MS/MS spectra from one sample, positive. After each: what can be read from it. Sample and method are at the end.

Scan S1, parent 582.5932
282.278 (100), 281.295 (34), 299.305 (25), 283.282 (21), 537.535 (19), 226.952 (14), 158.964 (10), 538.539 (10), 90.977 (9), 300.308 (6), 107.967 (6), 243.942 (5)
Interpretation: Likely N-[2-(hexadecanoylamino)ethyl]octadecanamide, CCCCCCCCCCCCCCCCCC(=O)NCCNC(=O)CCCCCCCCCCCCCCC or a close isomer (C36H72N2O2, [M+NH4]+). (p = 0.72). RT = 11.6 min.
Ranked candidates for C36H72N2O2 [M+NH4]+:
  N-[2-(hexadecanoylamino)ethyl]octadecanamide, CCCCCCCCCCCCCCCCCC(=O)NCCNC(=O)CCCCCCCCCCCCCCC: 72%
  something else: 28%
Peak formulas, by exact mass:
  537.535 C34H69N2O2+ loss of C2H7N
  299.305 C18H39N2O+
  282.278 C18H36NO+
  281.295 C18H37N2+

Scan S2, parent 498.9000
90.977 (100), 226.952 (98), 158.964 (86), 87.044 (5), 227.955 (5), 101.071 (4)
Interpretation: Reads as salt cluster ion (C7H3O10F6Na6+). (p = 0.96). RT = 11.6 min

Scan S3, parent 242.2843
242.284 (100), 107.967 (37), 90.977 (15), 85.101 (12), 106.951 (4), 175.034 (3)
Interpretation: The ion is C16H36N+. A better scan would help confirm this. RT = 11.6 min

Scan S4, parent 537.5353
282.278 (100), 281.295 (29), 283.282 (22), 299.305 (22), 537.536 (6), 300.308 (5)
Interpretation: Tentatively N-[2-(hexadecanoylamino)ethyl]hexadecanamide, CCCCCCCCCCCCCCCC(=O)NCCNC(=O)CCCCCCCCCCCCCCC or a related isomer (C34H68N2O2, [M+H]+). Class: Fatty Acyls. (p = 0.68). RT = 11.7 min.
Ranked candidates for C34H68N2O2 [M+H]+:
  N-[2-(hexadecanoylamino)ethyl]hexadecanamide, CCCCCCCCCCCCCCCC(=O)NCCNC(=O)CCCCCCCCCCCCCCC: 68%
  something else: 32%
Peak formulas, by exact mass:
  537.536 precursor
  299.305 C18H39N2O+
  282.278 C18H36NO+
  281.295 C18H37N2+

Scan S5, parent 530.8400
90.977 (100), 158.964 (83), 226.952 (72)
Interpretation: Reads as salt cluster ion (C5H9O12Cl2Na7K+). (p = 0.85). RT = 11.7 min

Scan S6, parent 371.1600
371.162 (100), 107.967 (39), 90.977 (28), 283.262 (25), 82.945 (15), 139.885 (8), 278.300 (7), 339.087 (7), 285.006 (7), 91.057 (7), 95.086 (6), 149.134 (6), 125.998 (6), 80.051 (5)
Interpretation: Tentative composition C20H23N2O5+. A better scan would help confirm this. RT = 11.7 min

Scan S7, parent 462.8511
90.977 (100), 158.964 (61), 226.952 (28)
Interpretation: Reads as salt cluster ion (C4H8O10Cl2Na6K+). (p = 0.87). RT = 11.7 min

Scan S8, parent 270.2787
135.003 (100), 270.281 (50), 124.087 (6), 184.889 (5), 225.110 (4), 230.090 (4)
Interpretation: Tentative composition C17H36NO+. A better scan would help confirm this. Much of the strong signal is not assigned to this ion. RT = 11.7 min

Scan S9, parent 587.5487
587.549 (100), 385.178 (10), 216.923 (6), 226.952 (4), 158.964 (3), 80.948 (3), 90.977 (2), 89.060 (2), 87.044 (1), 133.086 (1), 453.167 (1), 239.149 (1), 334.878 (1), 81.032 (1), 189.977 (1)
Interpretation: The ion is C36H72N2NaO2+. Another ion of the same compound would help confirm this. RT = 11.8 min

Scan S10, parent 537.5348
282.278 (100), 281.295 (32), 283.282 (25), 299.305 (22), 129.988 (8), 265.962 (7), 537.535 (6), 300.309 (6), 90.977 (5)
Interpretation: Tentatively N-[2-(hexadecanoylamino)ethyl]hexadecanamide, CCCCCCCCCCCCCCCC(=O)NCCNC(=O)CCCCCCCCCCCCCCC or a related isomer (C34H68N2O2, [M+H]+). Class: Fatty Acyls. A better scan would help confirm this. (p = 0.68). RT = 11.8 min.
Ranked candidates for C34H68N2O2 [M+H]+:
  N-[2-(hexadecanoylamino)ethyl]hexadecanamide, CCCCCCCCCCCCCCCC(=O)NCCNC(=O)CCCCCCCCCCCCCCC: 68%
  2-hexyl-N-[2-(2-hexyldecanoylamino)ethyl]decanamide, CCCCCCCCC(CCCCCC)C(=O)NCCNC(=O)C(CCCCCC)CCCCCCCC: 4%
  something else: 28%
Peak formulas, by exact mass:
  537.535 precursor
  299.305 C18H39N2O+
  282.278 C18H36NO+
  281.295 C18H37N2+

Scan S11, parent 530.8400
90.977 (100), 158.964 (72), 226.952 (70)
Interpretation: Reads as salt cluster ion (C5H9O12Cl2Na7K+). (p = 0.85). RT = 11.8 min

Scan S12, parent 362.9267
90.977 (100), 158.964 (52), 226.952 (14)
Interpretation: Reads as salt cluster ion (C5H5O10Na6+). (p = 0.94). RT = 11.8 min

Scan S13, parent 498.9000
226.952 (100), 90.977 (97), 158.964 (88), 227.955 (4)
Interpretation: Reads as salt cluster ion (C7H3O10F6Na6+). (p = 0.96). RT = 11.8 min

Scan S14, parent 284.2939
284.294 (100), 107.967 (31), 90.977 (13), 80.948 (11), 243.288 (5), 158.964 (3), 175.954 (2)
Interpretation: Tentative composition C18H38NO+. RT = 11.9 min

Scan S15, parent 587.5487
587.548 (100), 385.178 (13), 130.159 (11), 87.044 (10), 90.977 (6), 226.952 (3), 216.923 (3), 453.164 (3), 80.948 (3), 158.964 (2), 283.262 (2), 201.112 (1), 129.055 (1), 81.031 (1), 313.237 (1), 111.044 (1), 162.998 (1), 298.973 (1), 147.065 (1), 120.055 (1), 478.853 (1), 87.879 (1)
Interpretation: Tentative composition C36H72N2NaO2+. Another ion of the same compound would help confirm this. RT = 11.9 min

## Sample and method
Instrument: Q Exactive
Sample metadata: run type: blank; method: positive mode
Data set: Marine DOM Hawaii K-Bay Survey
